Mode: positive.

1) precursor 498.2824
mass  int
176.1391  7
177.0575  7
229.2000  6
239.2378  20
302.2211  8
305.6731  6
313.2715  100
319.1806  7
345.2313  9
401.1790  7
Best ion formula, uncertain: C22H45NO9P+. Retention 6.4 min.

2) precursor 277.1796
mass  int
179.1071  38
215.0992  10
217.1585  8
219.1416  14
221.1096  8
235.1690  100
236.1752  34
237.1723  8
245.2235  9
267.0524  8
Best ion formula, uncertain: C17H25O3+. This scan alone may not settle the call. Retention 6.8 min.
Ranked candidates for C17H24O3 [M+H]+: 4-(2,6-dimethoxy-4-pentylphenyl)but-3-en-2-one, CCCCCc1cc(OC)c(C=CC(C)=O)c(OC)c1, p=0.13; C=C(C)COc1cc(C)c(OC(C)=O)c(C(C)(C)C)c1, p=0.03; not listed, p=0.84
Assigned peaks: 179.1071: C11H15O2+ loss of C6H10O; 217.1585: C15H21O+ loss of C2H4O2; 235.1690: C15H23O2+ loss of C2H2O

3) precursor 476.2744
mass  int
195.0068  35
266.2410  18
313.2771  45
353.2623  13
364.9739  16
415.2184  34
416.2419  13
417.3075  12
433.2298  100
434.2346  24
The ion is C21H44NNaO7P+. Retention 6.5 min.

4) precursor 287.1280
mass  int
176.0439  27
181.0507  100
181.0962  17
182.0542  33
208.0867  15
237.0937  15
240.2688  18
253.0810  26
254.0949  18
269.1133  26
Best ion formula, uncertain: C17H19O4+. Much of the strong signal is not assigned to this ion. Retention 6.2 min.

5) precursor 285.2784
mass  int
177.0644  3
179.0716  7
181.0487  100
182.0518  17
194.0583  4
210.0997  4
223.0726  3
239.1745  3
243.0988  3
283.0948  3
Best ion formula, uncertain: C18H37O2+. Much of the strong signal is not assigned to this ion. Retention 6.0 min.

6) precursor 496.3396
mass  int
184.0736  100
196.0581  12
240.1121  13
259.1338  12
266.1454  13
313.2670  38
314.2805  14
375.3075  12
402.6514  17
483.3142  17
The ion is C24H51NO7P+. Retention 6.4 min.

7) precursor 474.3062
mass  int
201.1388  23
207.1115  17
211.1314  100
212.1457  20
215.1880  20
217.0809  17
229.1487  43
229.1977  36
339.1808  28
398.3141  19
The ion is C24H44NO8+. This scan alone may not settle the call. Much of the strong signal is not assigned to this ion. Retention 6.8 min.

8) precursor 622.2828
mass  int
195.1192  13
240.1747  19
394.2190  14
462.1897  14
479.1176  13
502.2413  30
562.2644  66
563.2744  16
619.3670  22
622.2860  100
Best ion formula, uncertain: C29H45NNaO12+. Retention 5.9 min.
Assigned peaks: 240.1747: C17H22N+; 394.2190: C19H33NNaO6+; 479.1176: C20H24NaO12+ loss of C9H21N; 563.2744: C29H41NO10+•; 622.2860: C29H45NNaO12+ (precursor)

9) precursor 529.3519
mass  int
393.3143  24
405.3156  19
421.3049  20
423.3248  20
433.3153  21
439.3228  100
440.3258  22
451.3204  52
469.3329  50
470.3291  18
Best ion formula, uncertain: C32H49O6+. This scan alone may not settle the call. Retention 6.9 min.

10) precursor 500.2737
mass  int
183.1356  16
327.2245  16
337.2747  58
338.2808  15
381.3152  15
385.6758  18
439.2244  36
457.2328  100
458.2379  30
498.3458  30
A weak lead: LPE 18:2, C23H44NO7P, [M+Na]+. This scan alone may not settle the call. Retention 6.3 min.
Assigned peaks: 183.1356: C9H20NaO2+; 337.2747: C21H37O3+ loss of C2H7NNaO4P; 457.2328: C21H39NaO7P+ loss of C2H5N

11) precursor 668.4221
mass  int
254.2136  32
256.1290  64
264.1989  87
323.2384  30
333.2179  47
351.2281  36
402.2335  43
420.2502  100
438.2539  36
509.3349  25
Tentatively Stephensiolide F, CCCCCCC=CCCCC(=O)NC1C(=O)NC(CO)C(=O)NC(CO)C(=O)NC(C(C)C)C(=O)NC(C(C)CC)C(=O)OC1C or a related isomer (C33H57N5O9, [M+H]+). Retention 6.7 min.
Ranked candidates for C33H57N5O9 [M+H]+: Stephensiolide F, CCCCCCC=CCCCC(=O)NC1C(=O)NC(CO)C(=O)NC(CO)C(=O)NC(C(C)C)C(=O)NC(C(C)CC)C(=O)OC1C, p=0.27; not listed, p=0.73
Assigned peaks: 256.1290: C11H18N3O4+; 333.2179: C19H29N2O3+; 351.2281: C19H31N2O4+; 402.2335: C17H32N5O6+; 438.2539: C17H36N5O8+

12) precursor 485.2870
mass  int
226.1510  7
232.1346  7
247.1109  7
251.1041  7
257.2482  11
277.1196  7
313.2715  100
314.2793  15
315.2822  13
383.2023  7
The ion is C22H46O9P+. Retention 6.6 min.

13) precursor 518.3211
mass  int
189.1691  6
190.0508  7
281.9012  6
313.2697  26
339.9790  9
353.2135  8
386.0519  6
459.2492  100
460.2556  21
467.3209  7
Probably LPC 16:0, C24H50NO7P, as [M+Na]+. Retention 6.5 min.
Assigned peaks: 459.2492: C21H41NaO7P+ loss of C3H9N

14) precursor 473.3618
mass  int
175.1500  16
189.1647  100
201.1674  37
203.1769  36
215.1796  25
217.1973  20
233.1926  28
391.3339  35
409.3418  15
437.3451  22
C30H49O4+; most likely C30H48O4 as [M+H]+. No structure assigned. Retention 6.6 min.

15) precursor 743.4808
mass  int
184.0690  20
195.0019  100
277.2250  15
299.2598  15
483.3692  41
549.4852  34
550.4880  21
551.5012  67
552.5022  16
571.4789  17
Best ion formula, uncertain: C38H73NaO10P+. Retention 6.8 min.
Assigned peaks: 195.0019: C3H9NaO6P+; 483.3692: C28H51O6+

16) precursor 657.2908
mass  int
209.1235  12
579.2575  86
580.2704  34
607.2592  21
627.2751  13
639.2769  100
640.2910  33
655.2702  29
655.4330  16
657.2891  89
Best ion formula, uncertain: C36H41N4O8+. Retention 6.3 min.

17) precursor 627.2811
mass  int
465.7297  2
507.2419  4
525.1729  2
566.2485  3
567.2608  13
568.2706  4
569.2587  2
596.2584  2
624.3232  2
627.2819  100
Best ion formula, uncertain: C35H39N4O7+. This scan alone may not settle the call. Retention 6.0 min.

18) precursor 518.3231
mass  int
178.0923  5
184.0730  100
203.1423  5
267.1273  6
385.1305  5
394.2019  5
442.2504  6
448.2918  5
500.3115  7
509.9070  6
A weak lead: LPC 18:3, C26H48NO7P, [M+H]+. Retention 6.0 min.
Assigned peaks: 184.0730: C5H15NO4P+; 203.1423: C14H19O+; 500.3115: C26H47NO6P+ loss of H2O

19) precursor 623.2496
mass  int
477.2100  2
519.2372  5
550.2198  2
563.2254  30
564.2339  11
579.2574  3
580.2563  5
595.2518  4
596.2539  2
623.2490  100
The ion is C35H35N4O7+. This scan alone may not settle the call. Retention 6.8 min.

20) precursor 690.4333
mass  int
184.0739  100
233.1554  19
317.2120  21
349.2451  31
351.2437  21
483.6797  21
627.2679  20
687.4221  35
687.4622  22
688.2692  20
Best ion formula, uncertain: C35H65NO10P+. This scan alone may not settle the call. Retention 6.9 min.

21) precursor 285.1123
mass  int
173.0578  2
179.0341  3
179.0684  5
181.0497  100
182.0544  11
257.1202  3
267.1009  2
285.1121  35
C17H17O4+; most likely C17H16O4 as [M+H]+. No structure assigned. Retention 6.7 min.
Assigned peaks: 181.0497: C9H9O4+ loss of C8H8; 285.1121: C17H17O4+ (precursor)

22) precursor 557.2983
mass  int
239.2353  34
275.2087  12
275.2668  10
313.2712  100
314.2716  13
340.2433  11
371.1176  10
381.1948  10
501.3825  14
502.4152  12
Best ion formula, uncertain: C25H49O11S+. This scan alone may not settle the call. Retention 6.5 min.

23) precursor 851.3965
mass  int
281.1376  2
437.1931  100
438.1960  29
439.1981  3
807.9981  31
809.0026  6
Best ion formula, uncertain: C48H60NaO12+. Retention 5.8 min.
Assigned peaks: 437.1931: C24H30NaO6+

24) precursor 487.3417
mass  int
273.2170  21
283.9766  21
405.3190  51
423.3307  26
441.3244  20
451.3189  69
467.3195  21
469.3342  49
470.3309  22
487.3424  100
The ion is C30H47O5+. Much of the strong signal is not assigned to this ion. Retention 5.8 min.

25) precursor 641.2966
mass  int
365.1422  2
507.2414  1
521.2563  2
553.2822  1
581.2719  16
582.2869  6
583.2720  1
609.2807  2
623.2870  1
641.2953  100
Best ion formula, uncertain: C36H41N4O7+. Retention 6.6 min.

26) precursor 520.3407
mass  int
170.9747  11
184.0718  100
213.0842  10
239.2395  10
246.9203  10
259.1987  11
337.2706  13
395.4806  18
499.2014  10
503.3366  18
C26H51NO7P+; most likely C26H50NO7P as [M+H]+. No structure assigned. Retention 6.4 min.

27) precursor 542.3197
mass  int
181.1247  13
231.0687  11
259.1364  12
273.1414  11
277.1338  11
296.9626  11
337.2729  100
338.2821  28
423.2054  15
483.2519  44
C26H50NNaO7P+; most likely C26H50NO7P as [M+Na]+. No structure assigned. This scan alone may not settle the call. Retention 6.2 min.
Assigned peaks: 337.2729: C21H37O3+

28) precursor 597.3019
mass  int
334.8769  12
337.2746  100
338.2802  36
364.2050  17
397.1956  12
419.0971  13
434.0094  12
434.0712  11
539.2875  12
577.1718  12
A weak lead: LPI 18:2, C27H49O12P, [M+H]+. Retention 6.1 min.
Assigned peaks: 337.2746: C21H37O3+

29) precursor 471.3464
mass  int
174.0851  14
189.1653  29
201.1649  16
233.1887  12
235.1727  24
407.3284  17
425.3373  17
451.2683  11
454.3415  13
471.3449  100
The ion is C30H47O4+. Retention 6.7 min.

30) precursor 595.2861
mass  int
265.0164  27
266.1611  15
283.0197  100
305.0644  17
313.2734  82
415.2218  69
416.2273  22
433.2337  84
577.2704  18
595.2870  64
A weak lead: LPI 16:0, C25H49O12P, [M+Na]+. This scan alone may not settle the call. Retention 6.3 min.
Assigned peaks: 313.2734: C19H37O3+; 415.2218: C19H37NaO6P+ loss of C6H12O6; 595.2870: C25H49NaO12P+ (precursor)

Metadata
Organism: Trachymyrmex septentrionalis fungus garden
Mass spectrometer: maXis
Study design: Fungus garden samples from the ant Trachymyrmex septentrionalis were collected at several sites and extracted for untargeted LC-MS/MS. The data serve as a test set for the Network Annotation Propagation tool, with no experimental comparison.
Extract: dichloromethane/methanol
Method: C18 reversed phase, ESI, maXis Q-TOF
Material: fungus garden
Data set: NSF T septentrionalis Fungus Gardens Extracts 01
